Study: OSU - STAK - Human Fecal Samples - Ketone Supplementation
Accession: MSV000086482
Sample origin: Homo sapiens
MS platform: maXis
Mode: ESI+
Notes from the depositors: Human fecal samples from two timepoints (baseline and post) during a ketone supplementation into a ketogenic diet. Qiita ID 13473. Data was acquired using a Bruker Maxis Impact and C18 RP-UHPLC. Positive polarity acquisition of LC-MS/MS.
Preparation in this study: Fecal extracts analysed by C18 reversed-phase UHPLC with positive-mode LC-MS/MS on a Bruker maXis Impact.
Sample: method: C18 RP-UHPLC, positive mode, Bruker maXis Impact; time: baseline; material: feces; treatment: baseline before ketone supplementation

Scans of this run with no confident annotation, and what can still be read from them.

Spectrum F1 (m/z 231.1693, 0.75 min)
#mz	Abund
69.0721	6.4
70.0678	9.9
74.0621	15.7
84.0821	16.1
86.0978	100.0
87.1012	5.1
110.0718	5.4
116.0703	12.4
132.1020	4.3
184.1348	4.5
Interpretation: Composition C11H23N2O3+; not identified further. This scan alone may not settle the call.

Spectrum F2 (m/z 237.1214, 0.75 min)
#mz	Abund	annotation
94.0665	6.6
103.0538	38.4	C8H7+
107.0765	10.6
120.0808	100.0	C8H10N+
121.0833	10.8
137.1050	8.8
147.0950	9.7
148.1125	17.1	C10H14N+ loss of C2H3NO3
149.1073	7.0	C9H13N2+ loss of C3H4O3
161.0988	6.8
Interpretation: Likely formula C12H16N2O3 ([M+H]+, ion C12H17N2O3+). Class: Carboxylic acids and derivatives. This scan alone may not settle the call.

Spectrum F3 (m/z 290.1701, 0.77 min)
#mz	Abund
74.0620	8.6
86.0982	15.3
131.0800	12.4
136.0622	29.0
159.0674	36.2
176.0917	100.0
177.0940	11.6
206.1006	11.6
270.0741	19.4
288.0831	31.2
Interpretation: No formula scored well. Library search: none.

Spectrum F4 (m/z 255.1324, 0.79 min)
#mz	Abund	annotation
82.0687	11.3
84.0831	20.0
120.0803	41.5	C8H10N+
133.0887	11.9	C9H11N+•
148.1119	100.0	C10H14N+
149.1167	17.6
158.0913	10.8
164.1080	9.5
175.1221	22.4	C11H15N2+ loss of CH4O4
191.1182	8.7	C11H15N2O+ loss of CH2O2 + H2O
Interpretation: Tentative composition C12H19N2O4+. Another ion of the same compound would help confirm this.

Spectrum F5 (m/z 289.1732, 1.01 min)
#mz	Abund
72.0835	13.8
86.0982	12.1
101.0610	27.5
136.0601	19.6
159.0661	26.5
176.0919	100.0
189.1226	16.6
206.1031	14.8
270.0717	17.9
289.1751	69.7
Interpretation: No formula scored well. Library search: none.

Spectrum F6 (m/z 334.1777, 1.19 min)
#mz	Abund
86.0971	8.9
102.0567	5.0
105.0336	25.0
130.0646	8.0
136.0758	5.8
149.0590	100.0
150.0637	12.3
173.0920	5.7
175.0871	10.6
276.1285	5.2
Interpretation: Small ions: 136.0758 C8H10NO+, 130.0646 C9H8N+, 86.0971 C5H12N+. No formula scored well. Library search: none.

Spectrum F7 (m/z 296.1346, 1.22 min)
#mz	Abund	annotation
84.0451	5.1	C4H6NO+
86.0976	4.2
106.0637	3.6
120.0814	10.7	C8H10N+
129.1023	4.5	C6H13N2O+
136.0701	4.0
164.0683	3.5
164.0920	100.0
165.0952	10.6
296.1338	4.3	precursor
Interpretation: [M+H]+ of C12H17N5O4; a weak lead is N6,N6-Dimethyladenosine, CN(C)c1ncnc2c1ncn2C1OC(CO)C(O)C1O or something close to it. Class: Purine nucleosides.
Chance of each structure for C12H17N5O4 [M+H]+: n6-ethyladenosine, CCNc1ncnc2c1ncn2C1OC(CO)C(O)C1O: 30%; N6,N6-Dimethyladenosine, CN(C)c1ncnc2c1ncn2C1OC(CO)C(O)C1O: 7%; something else: 63%

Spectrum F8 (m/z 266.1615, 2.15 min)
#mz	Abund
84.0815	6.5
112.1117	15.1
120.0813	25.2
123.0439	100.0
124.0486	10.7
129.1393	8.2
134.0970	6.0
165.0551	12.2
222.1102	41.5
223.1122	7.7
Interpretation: Small ions: 134.0970 C9H12N+, 129.1393 C7H17N2+, 120.0813 C8H10N+, 112.1117 C7H14N+, 84.0815 C5H10N+. Possible markers: 120.0813 (phenylalanine immonium). Candidate ion formulas, none certain: C12H20N5O2+, score 0.10. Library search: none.

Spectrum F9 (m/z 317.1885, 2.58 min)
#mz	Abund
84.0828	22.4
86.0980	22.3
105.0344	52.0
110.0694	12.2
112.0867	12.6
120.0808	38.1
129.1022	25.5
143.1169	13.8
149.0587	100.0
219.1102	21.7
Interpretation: Small ions: 129.1022 C6H13N2O+. No formula scored well. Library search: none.

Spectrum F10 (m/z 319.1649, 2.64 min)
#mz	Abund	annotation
84.0832	15.4
86.0979	15.2
113.0719	12.9
119.0619	14.5
120.0809	23.7	C8H10N+
129.1020	33.7	C6H13N2O+
136.0766	17.6
156.0757	10.1
219.1120	87.5	C12H15N2O2+
319.1638	100.0	precursor
Interpretation: Likely formula C17H22N2O4 ([M+H]+, ion C17H23N2O4+).

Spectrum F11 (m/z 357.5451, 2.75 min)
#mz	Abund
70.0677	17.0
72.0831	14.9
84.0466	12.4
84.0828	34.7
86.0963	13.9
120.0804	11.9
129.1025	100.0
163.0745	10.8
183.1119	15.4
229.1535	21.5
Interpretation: Small ions: 129.1025 C6H13N2O+, 120.0804 C8H10N+, 86.0963 C5H12N+. No formula scored well. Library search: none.

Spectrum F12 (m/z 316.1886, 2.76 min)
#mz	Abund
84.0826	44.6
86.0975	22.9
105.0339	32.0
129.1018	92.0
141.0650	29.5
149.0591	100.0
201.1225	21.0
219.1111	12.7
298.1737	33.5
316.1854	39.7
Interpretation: Tentative composition C19H26NO3+. This spectrum alone may not be enough to confirm it.

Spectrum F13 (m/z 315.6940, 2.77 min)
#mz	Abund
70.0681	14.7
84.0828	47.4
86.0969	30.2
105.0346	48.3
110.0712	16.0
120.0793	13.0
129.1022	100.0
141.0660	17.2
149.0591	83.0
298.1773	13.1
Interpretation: Small ions: 86.0969 C5H12N+. No formula scored well. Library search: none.

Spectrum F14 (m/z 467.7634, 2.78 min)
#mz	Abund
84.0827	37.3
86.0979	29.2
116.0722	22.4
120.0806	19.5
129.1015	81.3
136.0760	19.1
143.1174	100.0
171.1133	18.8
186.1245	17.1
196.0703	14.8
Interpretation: Small ions: 136.0760 C8H10NO+, 120.0806 C8H10N+. Possible markers: 136.0760 (tyrosine immonium), 120.0806 (phenylalanine immonium). No formula scored well. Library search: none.

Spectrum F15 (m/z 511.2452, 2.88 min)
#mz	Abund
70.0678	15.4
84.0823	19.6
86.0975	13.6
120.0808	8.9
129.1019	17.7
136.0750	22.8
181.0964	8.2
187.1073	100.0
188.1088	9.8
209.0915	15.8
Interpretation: Small ions: 120.0808 C8H10N+. No formula scored well. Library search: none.

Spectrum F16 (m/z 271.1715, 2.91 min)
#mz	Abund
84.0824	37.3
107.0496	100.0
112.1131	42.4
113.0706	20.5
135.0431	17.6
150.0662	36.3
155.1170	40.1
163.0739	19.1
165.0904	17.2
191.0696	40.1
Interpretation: Small ions: 107.0496 C7H7O+. No formula scored well. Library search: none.

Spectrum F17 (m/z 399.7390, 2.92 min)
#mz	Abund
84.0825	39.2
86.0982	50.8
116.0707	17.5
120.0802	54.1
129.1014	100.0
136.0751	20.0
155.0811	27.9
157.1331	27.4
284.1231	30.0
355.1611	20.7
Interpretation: Small ions: 120.0802 C8H10N+, 116.0707 C5H10NO2+. Possible markers: 120.0802 (phenylalanine immonium). No formula scored well. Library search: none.

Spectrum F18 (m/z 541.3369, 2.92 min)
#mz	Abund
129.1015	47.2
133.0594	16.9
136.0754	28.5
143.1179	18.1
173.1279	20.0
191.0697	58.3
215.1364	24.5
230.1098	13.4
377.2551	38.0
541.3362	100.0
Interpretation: Small ions: 143.1179 C7H15N2O+. No formula scored well. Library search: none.

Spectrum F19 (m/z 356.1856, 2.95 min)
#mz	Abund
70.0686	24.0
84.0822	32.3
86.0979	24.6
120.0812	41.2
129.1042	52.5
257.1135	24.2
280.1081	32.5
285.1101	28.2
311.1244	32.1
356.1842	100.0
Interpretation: Composition C21H26NO4+; not identified further. This scan alone may not settle the call.

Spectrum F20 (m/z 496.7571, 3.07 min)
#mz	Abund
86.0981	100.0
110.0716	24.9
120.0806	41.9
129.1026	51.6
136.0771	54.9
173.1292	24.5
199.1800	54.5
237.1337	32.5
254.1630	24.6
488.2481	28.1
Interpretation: Small ions: 129.1026 C6H13N2O+, 120.0806 C8H10N+. Possible markers: 120.0806 (phenylalanine immonium). No formula scored well. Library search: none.

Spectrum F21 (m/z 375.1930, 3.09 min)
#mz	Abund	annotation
84.0822	37.8
86.0981	100.0
102.0557	43.8	C4H8NO2+
120.0811	33.3	C8H10N+
130.0852	25.1	C6H12NO2+
197.1274	63.1	C10H17N2O2+
215.1381	77.3	C10H19N2O3+
252.1374	31.9	C17H18NO+
312.1574	27.3	C19H22NO3+ loss of CH5NO2
315.1712	42.1	C18H23N2O3+ loss of C2H4O2
Interpretation: Tentative composition C20H27N2O5+.

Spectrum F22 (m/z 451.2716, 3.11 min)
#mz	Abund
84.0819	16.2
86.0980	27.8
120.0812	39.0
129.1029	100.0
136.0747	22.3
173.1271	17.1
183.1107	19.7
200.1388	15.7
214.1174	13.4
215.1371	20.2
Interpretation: Small ions: 129.1029 C6H13N2O+, 120.0812 C8H10N+. Possible markers: 120.0812 (phenylalanine immonium). No formula scored well. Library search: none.

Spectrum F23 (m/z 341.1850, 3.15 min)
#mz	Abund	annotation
86.0978	17.5
95.0739	5.7
120.0809	5.6	C8H10N+
134.0970	8.7	C9H12N+
136.1122	23.9	C9H14N+
176.0700	7.8	C10H10NO2+
196.0954	7.0	C10H14NO3+
214.0873	5.2
323.1758	13.5	C20H23N2O2+ loss of H2O
341.1845	100.0	precursor
Interpretation: Likely formula C20H24N2O3 ([M+H]+, ion C20H25N2O3+).
Chance of each structure for C20H24N2O3 [M+H]+: Quinine N-Oxide, C=CC1C[N+]2([O-])CCC1CC2C(O)c1ccnc2ccc(OC)cc12: 36%; C=CC1CN2CCC1CC2C(O)c1cc[n+]([O-])c2ccc(OC)cc12: 11%; C=CC1CN2CCC1CC2C(O)c1cc(=O)[nH]c2ccc(OC)cc12: 6%; something else: 47%

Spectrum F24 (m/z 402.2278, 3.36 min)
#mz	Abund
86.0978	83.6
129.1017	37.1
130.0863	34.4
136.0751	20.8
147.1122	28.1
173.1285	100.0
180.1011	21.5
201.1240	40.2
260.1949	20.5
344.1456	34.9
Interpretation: Small ions: 147.1122 C6H15N2O2+, 130.0863 C6H12NO2+. No formula scored well. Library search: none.

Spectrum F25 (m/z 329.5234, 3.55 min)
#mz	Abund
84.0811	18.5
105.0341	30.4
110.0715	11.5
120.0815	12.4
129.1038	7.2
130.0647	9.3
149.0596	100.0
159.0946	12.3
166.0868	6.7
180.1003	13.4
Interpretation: Small ions: 120.0815 C8H10N+, 84.0811 C5H10N+. Possible markers: 84.0811 (lysine or pipecolate immonium). No formula scored well. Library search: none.

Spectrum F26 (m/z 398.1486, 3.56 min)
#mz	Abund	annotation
84.0826	11.1
136.0772	10.9
180.0991	24.6
182.0474	99.1	C5H12NO4S+
231.0726	16.6	C7H11N4O5+
248.0948	77.7
266.1056	100.0
267.1071	18.3
268.1043	12.7	C10H14N5O4+
398.1526	21.0	precursor
Interpretation: [M+H]+ of C16H23N5O5S; a weak lead is 2-Methylthioribosyl-trans-zeatin, CSc1nc(NCC=C(C)CO)c2ncn(C3OC(CO)C(O)C3O)c2n1 or something close to it. Class: Purine nucleosides.
Chance of each structure for C16H23N5O5S [M+H]+: 2-Methylthioribosyl-trans-zeatin, CSc1nc(NCC=C(C)CO)c2ncn(C3OC(CO)C(O)C3O)c2n1: 40%; CSc1nc(NC(O)C=C(C)C)c2ncn(C3OC(CO)C(O)C3O)c2n1: 7%; C=C(C)CC(O)Nc1nc(SC)nc2c1ncn2C1OC(CO)C(O)C1O: 4%; CSc1nc(NC=CCCCO)c2ncn(C3OC(CO)C(O)C3O)c2n1: 3%; something else: 46%

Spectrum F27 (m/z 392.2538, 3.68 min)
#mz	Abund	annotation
86.0980	21.8
120.0811	35.0	C8H10N+
121.0867	6.2
180.1008	100.0	C10H14NO2+
181.1051	6.1
189.1355	5.8
199.1809	10.7	C11H23N2O+
233.1625	6.7
249.1581	7.2	C14H21N2O2+
267.1690	9.8	C14H23N2O3+
Interpretation: [M+H]+ of C21H33N3O4; a weak lead is Leu-Ile-Phe, CCC(C)C(NC(=O)C(N)CC(C)C)C(=O)NC(Cc1ccccc1)C(=O)O or something close to it.

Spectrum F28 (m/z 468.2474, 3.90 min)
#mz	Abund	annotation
110.0729	5.1
156.0762	10.5	C6H10N3O2+
180.1007	12.7	C10H14NO2+
285.1570	15.7	C14H23NO5+•
343.1648	19.4	C19H23N2O4+
344.1718	100.0	C19H24N2O4+•
345.1762	28.6
346.1778	4.3
466.2923	4.2
468.2466	8.7	precursor
Interpretation: Tentative composition C26H34N3O5+. Possibly formed in the source.

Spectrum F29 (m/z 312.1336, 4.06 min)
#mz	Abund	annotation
92.0503	11.4
105.0340	12.0	C7H5O+
108.0447	43.1	C6H6NO+
149.0593	25.5	C9H9O2+
154.0614	14.6	C6H8N3O2+
155.0664	9.4
156.0101	41.3
156.0764	100.0	C6H10N3O2+
245.1021	10.0
295.1060	22.8	C17H15N2O3+ loss of NH3
Interpretation: Tentative composition C17H18N3O3+. This spectrum alone may not be enough to confirm it.

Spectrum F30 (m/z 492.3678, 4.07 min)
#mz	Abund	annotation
120.0794	6.9
126.0927	3.9
128.0718	7.5
180.1004	20.8	C10H14NO2+
202.0830	7.5
206.0788	4.0
206.1143	4.9
347.1565	8.4
474.3574	100.0	C29H48NO4+ loss of H2O
475.3606	35.1
Interpretation: Likely formula C29H49NO5 ([M+H]+, ion C29H50NO5+). Class: Steroids and steroid derivatives. This scan alone may not settle the call.
